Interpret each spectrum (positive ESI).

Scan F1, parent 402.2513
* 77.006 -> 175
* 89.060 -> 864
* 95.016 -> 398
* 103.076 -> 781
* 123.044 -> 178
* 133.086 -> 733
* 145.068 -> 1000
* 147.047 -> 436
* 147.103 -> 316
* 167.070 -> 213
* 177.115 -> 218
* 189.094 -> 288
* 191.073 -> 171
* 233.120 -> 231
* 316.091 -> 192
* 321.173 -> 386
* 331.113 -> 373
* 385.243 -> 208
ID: Fragments with one fitting formula: 123.044 C7H7O2+, 103.076 C5H11O2+, 89.060 C4H9O2+. Eluted at 135 s.

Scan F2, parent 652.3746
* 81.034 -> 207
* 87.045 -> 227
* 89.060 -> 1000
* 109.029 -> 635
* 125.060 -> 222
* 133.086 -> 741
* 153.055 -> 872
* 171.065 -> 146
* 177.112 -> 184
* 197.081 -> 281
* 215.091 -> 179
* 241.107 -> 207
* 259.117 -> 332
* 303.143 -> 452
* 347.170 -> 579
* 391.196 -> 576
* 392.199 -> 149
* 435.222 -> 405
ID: Fragments with one fitting formula: 109.029 C6H5O2+, 89.060 C4H9O2+, 87.045 C4H7O2+, 81.034 C5H5O+. Eluted at 135 s.

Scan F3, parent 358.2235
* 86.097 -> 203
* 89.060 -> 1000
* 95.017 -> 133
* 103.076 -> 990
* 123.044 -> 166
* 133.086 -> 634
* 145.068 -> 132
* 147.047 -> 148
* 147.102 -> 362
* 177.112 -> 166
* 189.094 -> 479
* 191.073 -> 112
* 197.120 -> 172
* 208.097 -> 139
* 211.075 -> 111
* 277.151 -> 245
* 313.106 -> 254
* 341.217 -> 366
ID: Fragments with one fitting formula: 133.086 C6H13O3+, 123.044 C7H7O2+, 103.076 C5H11O2+, 89.060 C4H9O2+, 86.097 C5H12N+. Formula candidates: C18H32NO6+, score 0.24. Eluted at 127 s.

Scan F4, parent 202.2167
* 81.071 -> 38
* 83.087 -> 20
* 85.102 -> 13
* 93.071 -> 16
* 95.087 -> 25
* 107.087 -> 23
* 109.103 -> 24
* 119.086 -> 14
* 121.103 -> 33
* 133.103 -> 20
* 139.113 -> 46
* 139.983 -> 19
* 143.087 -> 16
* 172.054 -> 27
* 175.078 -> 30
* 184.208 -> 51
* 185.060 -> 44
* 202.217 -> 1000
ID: Ion formula probably C12H28NO+. Eluted at 246 s.

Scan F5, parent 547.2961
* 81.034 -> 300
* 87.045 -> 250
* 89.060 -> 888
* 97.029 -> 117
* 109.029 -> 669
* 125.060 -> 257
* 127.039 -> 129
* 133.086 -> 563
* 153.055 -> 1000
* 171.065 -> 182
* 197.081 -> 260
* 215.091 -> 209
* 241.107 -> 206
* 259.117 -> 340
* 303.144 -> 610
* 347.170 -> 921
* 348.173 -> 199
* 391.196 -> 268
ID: Ion formula probably C23H47O14+. Another ion of the same compound would help confirm this. Estimated probability 0.74. Eluted at 127 s.
Assigned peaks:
  259.117 C12H19O6+
  241.107 C12H17O5+
  215.091 C10H15O5+
  197.081 C10H13O4+
  171.065 C8H11O4+
  153.055 C8H9O3+
  133.086 C6H13O3+
  127.039 C6H7O3+
  125.060 C7H9O2+
  109.029 C6H5O2+
  97.029 C5H5O2+
  89.060 C4H9O2+
  87.045 C4H7O2+
  81.034 C5H5O+

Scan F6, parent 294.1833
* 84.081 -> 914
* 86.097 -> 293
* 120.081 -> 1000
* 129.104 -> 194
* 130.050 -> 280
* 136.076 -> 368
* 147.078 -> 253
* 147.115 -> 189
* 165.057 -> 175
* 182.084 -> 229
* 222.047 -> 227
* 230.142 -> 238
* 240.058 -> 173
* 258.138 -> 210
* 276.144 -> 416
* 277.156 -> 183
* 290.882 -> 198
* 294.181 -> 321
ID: Precursor loses NH3 to 277.156. Fragments with one fitting formula: 130.050 C5H8NO3+, 120.081 C8H10N+, 86.097 C5H12N+, 84.081 C5H10N+. Eluted at 32 s.

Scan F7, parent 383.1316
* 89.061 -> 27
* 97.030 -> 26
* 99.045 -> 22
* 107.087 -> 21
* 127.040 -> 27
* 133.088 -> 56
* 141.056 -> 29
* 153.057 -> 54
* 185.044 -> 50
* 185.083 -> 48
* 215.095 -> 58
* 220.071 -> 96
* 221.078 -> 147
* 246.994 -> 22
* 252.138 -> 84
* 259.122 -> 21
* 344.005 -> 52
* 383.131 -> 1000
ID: The ion is C16H24NaO9+. Eluted at 89 s.

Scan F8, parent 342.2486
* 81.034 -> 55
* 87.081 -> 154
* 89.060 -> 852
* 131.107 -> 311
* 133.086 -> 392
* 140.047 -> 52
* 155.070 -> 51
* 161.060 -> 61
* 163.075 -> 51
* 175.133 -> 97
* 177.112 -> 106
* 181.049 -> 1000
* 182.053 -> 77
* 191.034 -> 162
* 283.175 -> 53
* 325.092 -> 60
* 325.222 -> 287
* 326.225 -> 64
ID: C15H36NO7+; most likely C15H32O7 as [M+NH4]+. No structure assigned. Class: Organooxygen compounds. Estimated probability 0.98. Eluted at 164 s.
Assigned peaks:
  325.222 C15H33O7+ (NH3 lost)
  283.175 C12H27O7+ (C3H9N lost)
  177.112 C8H17O4+
  175.133 C9H19O3+
  163.075 C10H11O2+
  155.070 C8H11O3+
  133.086 C6H13O3+
  131.107 C7H15O2+
  89.060 C4H9O2+
  87.081 C5H11O+
  81.034 C5H5O+
Candidates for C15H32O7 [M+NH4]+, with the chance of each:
  CCCOCCOCCOCCOCCOCCOCCO 0.38
  CC(C)OCCOCCOCCOCCOCCOCCO 0.04
  other 0.58

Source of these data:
Organism or sample type: Homo sapiens
Instrument: Q Exactive
Preparation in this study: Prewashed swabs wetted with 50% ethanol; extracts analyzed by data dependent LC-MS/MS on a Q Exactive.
Material: skin and surface swab
Extract: 50% ethanol swab
Project: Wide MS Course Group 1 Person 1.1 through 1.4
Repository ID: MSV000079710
